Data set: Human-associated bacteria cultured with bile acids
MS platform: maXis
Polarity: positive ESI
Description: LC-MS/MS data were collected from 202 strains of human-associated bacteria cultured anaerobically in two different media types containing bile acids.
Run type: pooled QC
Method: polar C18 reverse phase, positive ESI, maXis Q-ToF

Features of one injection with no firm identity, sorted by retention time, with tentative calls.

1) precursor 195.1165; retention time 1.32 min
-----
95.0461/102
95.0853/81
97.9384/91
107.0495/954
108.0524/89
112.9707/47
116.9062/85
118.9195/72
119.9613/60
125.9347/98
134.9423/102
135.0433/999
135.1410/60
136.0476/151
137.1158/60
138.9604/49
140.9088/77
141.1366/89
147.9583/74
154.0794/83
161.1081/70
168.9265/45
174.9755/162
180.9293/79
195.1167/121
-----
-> Not annotated.

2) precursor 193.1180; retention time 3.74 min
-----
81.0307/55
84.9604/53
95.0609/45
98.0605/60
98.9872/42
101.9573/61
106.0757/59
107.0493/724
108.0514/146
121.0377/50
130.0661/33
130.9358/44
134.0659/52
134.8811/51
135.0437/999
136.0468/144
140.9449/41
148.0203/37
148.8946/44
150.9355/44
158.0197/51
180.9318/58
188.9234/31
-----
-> Unassigned.

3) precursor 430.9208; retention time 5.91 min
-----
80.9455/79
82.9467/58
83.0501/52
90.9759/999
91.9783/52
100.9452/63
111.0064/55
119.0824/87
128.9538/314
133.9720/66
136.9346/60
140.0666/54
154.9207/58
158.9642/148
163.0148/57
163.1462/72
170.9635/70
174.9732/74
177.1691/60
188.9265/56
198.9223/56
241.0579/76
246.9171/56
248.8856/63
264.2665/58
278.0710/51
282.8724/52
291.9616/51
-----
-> Reads as inorganic or metal-containing ion.

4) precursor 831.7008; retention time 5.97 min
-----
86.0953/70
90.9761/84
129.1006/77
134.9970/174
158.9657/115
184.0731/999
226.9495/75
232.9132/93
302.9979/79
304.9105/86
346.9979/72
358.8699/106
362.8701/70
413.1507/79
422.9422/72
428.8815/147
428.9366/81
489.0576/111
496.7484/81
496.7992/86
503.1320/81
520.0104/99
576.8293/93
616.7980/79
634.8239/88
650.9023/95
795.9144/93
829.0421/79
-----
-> Tentatively the lipid SM 42:1;O3 (C47H95N2O7P, [M+H]+). A better scan would help confirm this.
Annotated peaks: 184.0731: C5H15NO4P+

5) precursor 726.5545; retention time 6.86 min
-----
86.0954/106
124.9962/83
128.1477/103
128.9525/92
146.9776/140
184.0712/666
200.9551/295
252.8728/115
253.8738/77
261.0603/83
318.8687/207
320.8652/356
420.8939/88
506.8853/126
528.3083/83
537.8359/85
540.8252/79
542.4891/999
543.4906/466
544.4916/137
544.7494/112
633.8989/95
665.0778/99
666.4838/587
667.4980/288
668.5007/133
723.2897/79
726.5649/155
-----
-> Best ion formula, uncertain: C40H77N3O6P+.
